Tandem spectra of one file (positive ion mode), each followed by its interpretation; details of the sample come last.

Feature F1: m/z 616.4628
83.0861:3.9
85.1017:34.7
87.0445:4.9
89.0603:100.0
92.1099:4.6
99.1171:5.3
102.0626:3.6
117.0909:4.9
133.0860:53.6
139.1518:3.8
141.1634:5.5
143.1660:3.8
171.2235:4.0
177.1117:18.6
Tentatively CCCCCCCCCCOCCOCCOCCOCCOCCOCCOCCOCCOCCOCCO or a related isomer (C30H62O11, [M+NH4]+). Class: Organooxygen compounds. RT 400 s.
Candidates for C30H62O11 [M+NH4]+, with the chance of each: CCCCCCCCCCOCCOCCOCCOCCOCCOCCOCCOCCOCCOCCO, p=36% | something else, p=64%
Peak assignments: 85.1017 C6H13+ | 87.0445 C4H7O2+ | 89.0603 C4H9O2+ | 99.1171 C7H15+ | 117.0909 C6H13O2+ | 133.0860 C6H13O3+ | 141.1634 C10H21+

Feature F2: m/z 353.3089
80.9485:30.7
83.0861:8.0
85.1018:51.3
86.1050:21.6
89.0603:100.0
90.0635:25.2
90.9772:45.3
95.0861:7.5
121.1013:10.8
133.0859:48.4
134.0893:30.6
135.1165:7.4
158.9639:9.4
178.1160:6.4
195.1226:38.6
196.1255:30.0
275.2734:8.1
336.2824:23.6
Neutral losses: NH3 to 336.2824. Fragments with one fitting formula: 121.1013 C9H13+, 95.0861 C7H11+, 89.0603 C4H9O2+, 85.1018 C6H13+, 83.0861 C6H11+. Often a marker: 89.0603 (polyethylene glycol unit); isomers are possible. Formula: undetermined. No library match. RT 364 s.

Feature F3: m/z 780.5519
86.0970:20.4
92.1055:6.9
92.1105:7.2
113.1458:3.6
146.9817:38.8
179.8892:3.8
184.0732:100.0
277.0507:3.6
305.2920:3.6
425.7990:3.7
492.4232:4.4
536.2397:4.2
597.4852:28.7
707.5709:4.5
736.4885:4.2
Likely formula C44H78NO8P ([M+H]+, ion C44H79NO8P+). A better scan would help confirm this. RT 385 s.
Peak assignments: 86.0970 C5H12N+ | 184.0732 C5H15NO4P+ | 492.4232 C34H54NO+

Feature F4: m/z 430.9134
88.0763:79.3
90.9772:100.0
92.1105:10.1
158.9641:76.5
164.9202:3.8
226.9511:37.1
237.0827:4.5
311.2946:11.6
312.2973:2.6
Probably not a sample metabolite as such: salt cluster ion, C6H6O12Na7+. RT 406 s.

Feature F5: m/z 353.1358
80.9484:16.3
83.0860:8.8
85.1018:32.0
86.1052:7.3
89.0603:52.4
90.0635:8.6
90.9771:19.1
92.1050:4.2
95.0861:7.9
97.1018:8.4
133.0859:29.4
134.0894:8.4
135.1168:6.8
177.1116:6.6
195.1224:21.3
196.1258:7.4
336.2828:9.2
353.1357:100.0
Fragments with one fitting formula: 135.1168 C10H15+, 97.1018 C7H13+, 95.0861 C7H11+, 89.0603 C4H9O2+, 85.1018 C6H13+, 83.0860 C6H11+. Often a marker: 89.0603 (polyethylene glycol unit); isomers are possible. Formula: undetermined. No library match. RT 407 s.

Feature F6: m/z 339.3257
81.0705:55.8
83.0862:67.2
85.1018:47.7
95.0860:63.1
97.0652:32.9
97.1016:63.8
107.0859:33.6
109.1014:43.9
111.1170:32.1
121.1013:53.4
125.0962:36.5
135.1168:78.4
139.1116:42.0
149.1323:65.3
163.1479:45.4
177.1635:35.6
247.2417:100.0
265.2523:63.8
The ion is C22H43O2+. RT 377 s.
Peak assignments: 81.0705 C6H9+ | 83.0862 C6H11+ | 85.1018 C6H13+ | 95.0860 C7H11+ | 97.0652 C6H9O+ | 97.1016 C7H13+ | 107.0859 C8H11+ | 109.1014 C8H13+ | 111.1170 C8H15+ | 121.1013 C9H13+ | 125.0962 C8H13O+ | 135.1168 C10H15+ | 139.1116 C9H15O+ | 149.1323 C11H17+ loss of C11H26O2 | 163.1479 C12H19+ loss of C10H24O2 | 177.1635 C13H21+ loss of C9H22O2

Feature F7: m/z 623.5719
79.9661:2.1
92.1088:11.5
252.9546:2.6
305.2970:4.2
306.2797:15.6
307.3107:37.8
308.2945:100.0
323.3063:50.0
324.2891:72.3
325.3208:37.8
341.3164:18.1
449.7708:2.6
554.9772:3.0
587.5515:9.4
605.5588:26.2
Likely formula C38H74N2O4 ([M+H]+, ion C38H75N2O4+). RT 378 s.

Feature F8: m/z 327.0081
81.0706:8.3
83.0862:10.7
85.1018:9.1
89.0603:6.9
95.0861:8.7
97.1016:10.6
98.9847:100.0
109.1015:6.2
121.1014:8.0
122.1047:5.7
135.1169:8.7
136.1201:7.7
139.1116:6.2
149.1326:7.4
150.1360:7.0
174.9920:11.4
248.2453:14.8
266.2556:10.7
Ion formula probably C9H19Cl3O4P+. RT 393 s.

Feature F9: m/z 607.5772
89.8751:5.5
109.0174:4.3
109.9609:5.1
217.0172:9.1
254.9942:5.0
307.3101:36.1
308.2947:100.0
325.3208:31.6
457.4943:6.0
Ion formula probably C38H75N2O3+. A better scan would help confirm this. RT 357 s.

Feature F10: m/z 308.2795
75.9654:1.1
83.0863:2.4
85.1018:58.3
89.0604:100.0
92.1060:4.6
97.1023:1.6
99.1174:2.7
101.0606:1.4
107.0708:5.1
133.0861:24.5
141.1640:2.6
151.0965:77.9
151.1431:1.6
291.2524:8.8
Tentatively 2-[2-(2-decoxyethoxy)ethoxy]ethanol, CCCCCCCCCCOCCOCCOCCO or a related isomer (C16H34O4, [M+NH4]+). Class: Organooxygen compounds. RT 366 s.
Candidates for C16H34O4 [M+NH4]+, with the chance of each: 2-[2-(2-decoxyethoxy)ethoxy]ethanol, CCCCCCCCCCOCCOCCOCCO, p=44% | 2-[2-[2-(8-methylnonoxy)ethoxy]ethoxy]ethanol, CC(C)CCCCCCCOCCOCCOCCO, p=11% | something else, p=45%
Peak assignments: 85.1018 C6H13+ | 107.0708 C4H11O3+ | 151.0965 C6H15O4+ loss of C10H23N

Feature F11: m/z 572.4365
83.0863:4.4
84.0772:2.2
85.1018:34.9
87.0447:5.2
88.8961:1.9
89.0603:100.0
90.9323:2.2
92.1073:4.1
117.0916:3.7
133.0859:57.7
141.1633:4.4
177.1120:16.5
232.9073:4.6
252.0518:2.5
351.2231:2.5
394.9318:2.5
Tentatively CCCCCCCCCCOCCOCCOCCOCCOCCOCCOCCOCCOCCO or a related isomer (C28H58O10, [M+NH4]+). Class: Organooxygen compounds. RT 379 s.
Candidates for C28H58O10 [M+NH4]+, with the chance of each: CCCCCCCCCCOCCOCCOCCOCCOCCOCCOCCOCCOCCO, p=32% | CC(C)CCCCCCCOCCOCCOCCOCCOCCOCCOCCOCCOCCO, p=4% | something else, p=64%
Peak assignments: 83.0863 C6H11+ | 85.1018 C6H13+ | 87.0447 C4H7O2+ | 89.0603 C4H9O2+ | 133.0859 C6H13O3+ | 177.1120 C8H17O4+

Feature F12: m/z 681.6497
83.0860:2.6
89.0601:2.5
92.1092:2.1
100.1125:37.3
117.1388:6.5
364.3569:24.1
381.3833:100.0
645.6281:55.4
Fragments with one fitting formula: 117.1388 C6H17N2+, 100.1125 C6H14N+. Formula: undetermined. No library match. RT 411 s.

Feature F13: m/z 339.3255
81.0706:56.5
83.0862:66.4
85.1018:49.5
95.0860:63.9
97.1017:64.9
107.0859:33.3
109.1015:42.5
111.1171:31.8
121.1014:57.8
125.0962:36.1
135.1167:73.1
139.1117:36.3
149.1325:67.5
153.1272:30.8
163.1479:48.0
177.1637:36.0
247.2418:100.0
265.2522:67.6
The ion is C22H43O2+. Class: Fatty Acyls. RT 411 s.
Peak assignments: 81.0706 C6H9+ | 83.0862 C6H11+ | 85.1018 C6H13+ | 95.0860 C7H11+ | 97.1017 C7H13+ | 107.0859 C8H11+ | 109.1015 C8H13+ | 111.1171 C8H15+ | 121.1014 C9H13+ | 125.0962 C8H13O+ | 135.1167 C10H15+ | 139.1117 C9H15O+ | 149.1325 C11H17+ loss of C11H26O2 | 153.1272 C10H17O+ loss of C12H26O | 163.1479 C12H19+ loss of C10H24O2 | 177.1637 C13H21+ loss of C9H22O2

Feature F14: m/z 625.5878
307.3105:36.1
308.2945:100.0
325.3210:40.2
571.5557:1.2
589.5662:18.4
The ion is C38H77N2O4+. RT 371 s.

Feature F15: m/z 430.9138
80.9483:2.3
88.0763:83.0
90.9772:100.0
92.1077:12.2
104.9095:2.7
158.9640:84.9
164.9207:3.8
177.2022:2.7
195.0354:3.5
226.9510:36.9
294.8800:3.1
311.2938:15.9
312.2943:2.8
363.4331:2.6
Probably not a sample metabolite as such: salt cluster ion, C6H6O12Na7+. RT 374 s.

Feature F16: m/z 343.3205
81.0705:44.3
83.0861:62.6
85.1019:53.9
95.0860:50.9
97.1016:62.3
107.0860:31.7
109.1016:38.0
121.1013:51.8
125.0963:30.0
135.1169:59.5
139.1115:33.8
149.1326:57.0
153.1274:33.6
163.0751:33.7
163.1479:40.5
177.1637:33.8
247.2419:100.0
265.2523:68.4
Likely formula C21H42O3 ([M+H]+, ion C21H43O3+). Class: Fatty Acyls. RT 378 s.
Peak assignments: 81.0705 C6H9+ | 83.0861 C6H11+ | 85.1019 C6H13+ | 95.0860 C7H11+ | 97.1016 C7H13+ | 107.0860 C8H11+ | 109.1016 C8H13+ | 121.1013 C9H13+ | 125.0963 C8H13O+ | 135.1169 C10H15+ | 139.1115 C9H15O+ | 149.1326 C11H17+ loss of C10H26O3 | 153.1274 C10H17O+ loss of C11H26O2 | 163.1479 C12H19+ loss of C9H24O3 | 177.1637 C13H21+ loss of C8H22O3

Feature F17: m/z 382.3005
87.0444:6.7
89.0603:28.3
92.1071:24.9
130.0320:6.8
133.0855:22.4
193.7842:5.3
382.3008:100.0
Fragments with one fitting formula: 89.0603 C4H9O2+, 87.0444 C4H7O2+. Often a marker: 89.0603 (polyethylene glycol unit); isomers are possible. Formula: undetermined. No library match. RT 358 s.

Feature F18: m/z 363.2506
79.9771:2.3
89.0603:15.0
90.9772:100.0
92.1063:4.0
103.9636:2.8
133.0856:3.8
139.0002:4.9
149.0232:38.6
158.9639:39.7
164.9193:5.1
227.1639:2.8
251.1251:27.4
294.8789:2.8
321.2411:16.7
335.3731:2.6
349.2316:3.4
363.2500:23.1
The ion is C20H36NaO4+. RT 363 s.

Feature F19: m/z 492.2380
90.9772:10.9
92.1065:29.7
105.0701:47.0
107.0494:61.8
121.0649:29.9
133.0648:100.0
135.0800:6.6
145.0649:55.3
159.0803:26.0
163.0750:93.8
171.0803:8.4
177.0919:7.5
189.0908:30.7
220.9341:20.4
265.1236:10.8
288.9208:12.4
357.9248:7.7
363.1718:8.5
Likely formula C29H30O6 ([M+NH4]+, ion C29H34NO6+). RT 404 s.
Candidates for C29H30O6 [M+NH4]+, with the chance of each: c1ccc(OCC2CO2)c(Cc2cccc(Cc3ccccc3OCC3CO3)c2OCC2CO2)c1, p=9% | CC(c1ccc(OCC2CO2)cc1)(c1ccc(OCC2CO2)cc1)c1ccc(OCC2CO2)cc1, p=6% | c1cc(OCC2CO2)ccc1Cc1ccc(Cc2ccc(OCC3CO3)cc2)c(OCC2CO2)c1, p=4% | something else, p=81%
Peak assignments: 105.0701 C8H9+ | 107.0494 C7H7O+ | 121.0649 C8H9O+ | 133.0648 C9H9O+ | 135.0800 C9H11O+ | 145.0649 C10H9O+ | 159.0803 C11H11O+ | 163.0750 C10H11O2+ | 171.0803 C12H11O+ | 177.0919 C11H13O2+ | 189.0908 C12H13O2+ | 265.1236 C18H17O2+

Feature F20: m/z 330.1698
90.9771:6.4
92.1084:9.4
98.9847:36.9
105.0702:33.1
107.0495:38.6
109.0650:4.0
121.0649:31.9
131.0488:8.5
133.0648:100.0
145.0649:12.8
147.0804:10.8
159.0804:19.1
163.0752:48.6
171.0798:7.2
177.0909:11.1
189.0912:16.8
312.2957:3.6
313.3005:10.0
Tentatively c1cc(OCC2CO2)ccc1Cc1ccc(OCC2CO2)cc1 or a related isomer (C19H20O4, [M+NH4]+). Class: Benzene and substituted derivatives. RT 383 s.
Candidates for C19H20O4 [M+NH4]+, with the chance of each: c1cc(OCC2CO2)ccc1Cc1ccc(OCC2CO2)cc1, p=15% | c1ccc(OCC2CO2)c(Cc2ccccc2OCC2CO2)c1, p=12% | c1ccc(OCC2CO2)c(Cc2ccc(OCC3CO3)cc2)c1, p=7% | something else, p=66%
Peak assignments: 105.0702 C8H9+ | 107.0495 C7H7O+ | 121.0649 C8H9O+ | 131.0488 C9H7O+ loss of C10H17NO3 | 133.0648 C9H9O+ loss of C10H15NO3 | 145.0649 C10H9O+ loss of C9H15NO3 | 147.0804 C10H11O+ loss of C9H13NO3 | 159.0804 C11H11O+ loss of C8H13NO3 | 163.0752 C10H11O2+ loss of C9H13NO2 | 177.0909 C11H13O2+ loss of C8H11NO2 | 189.0912 C12H13O2+ loss of C7H11NO2

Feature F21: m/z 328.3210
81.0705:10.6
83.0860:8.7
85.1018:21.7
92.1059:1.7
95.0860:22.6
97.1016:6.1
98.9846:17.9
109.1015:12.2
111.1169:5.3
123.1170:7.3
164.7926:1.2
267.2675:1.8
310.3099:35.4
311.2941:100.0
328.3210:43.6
The ion is C20H42NO2+. RT 403 s.

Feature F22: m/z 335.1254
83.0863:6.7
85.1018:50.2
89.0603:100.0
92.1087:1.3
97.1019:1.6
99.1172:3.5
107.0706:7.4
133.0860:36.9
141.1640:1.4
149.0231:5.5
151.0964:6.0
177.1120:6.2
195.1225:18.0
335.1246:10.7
Likely formula C19H20O4 ([M+Na]+, ion C19H20NaO4+). Another ion of the same compound would help confirm this. RT 388 s.
Peak assignments: 83.0863 C6H11+ | 85.1018 C6H13+ | 107.0706 C4H11O3+ | 149.0231 C8H5O3+ loss of C11H15NaO | 335.1246 C19H20NaO4+ (precursor)

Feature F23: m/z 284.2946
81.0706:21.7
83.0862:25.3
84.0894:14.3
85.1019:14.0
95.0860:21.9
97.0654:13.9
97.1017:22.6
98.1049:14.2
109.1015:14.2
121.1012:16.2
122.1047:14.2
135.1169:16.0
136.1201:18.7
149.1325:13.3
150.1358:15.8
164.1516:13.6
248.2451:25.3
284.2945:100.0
The ion is C18H38NO+. RT 401 s.

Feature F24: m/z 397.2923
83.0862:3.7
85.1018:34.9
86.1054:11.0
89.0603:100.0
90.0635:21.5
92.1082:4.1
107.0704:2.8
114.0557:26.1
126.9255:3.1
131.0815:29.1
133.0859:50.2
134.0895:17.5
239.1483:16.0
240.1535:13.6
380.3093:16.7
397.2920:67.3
Fragments with one fitting formula: 131.0815 C5H11N2O2+, 114.0557 C5H8NO2+, 89.0603 C4H9O2+, 85.1018 C6H13+. Often a marker: 89.0603 (polyethylene glycol unit); isomers are possible. Formula: undetermined. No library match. RT 390 s.

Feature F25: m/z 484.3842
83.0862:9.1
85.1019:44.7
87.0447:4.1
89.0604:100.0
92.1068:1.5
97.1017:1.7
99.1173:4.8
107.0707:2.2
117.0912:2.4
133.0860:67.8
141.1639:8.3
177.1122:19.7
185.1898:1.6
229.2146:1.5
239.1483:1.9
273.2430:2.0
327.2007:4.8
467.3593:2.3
Tentatively CCCCCCCCCCOCCOCCOCCOCCOCCOCCOCCO or a related isomer (C24H50O8, [M+NH4]+). Class: Organooxygen compounds. RT 372 s.
Candidates for C24H50O8 [M+NH4]+, with the chance of each: CCCCCCCCCCOCCOCCOCCOCCOCCOCCOCCO, p=54% | something else, p=46%
Peak assignments: 83.0862 C6H11+ | 85.1019 C6H13+ | 87.0447 C4H7O2+ | 89.0604 C4H9O2+ | 99.1173 C7H15+ | 133.0860 C6H13O3+ | 141.1639 C10H21+ | 177.1122 C8H17O4+

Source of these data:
Organism or sample type: Homo sapiens
Instrument: Exactive (Thermo Scientific)
Strain: HepG2
Treatment: untreated control
Extract: chloroform/methanol
Material: hepatoma cells
Project: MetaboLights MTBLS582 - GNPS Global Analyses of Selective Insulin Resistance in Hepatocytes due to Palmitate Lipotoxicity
Keywords: Homo sapiens
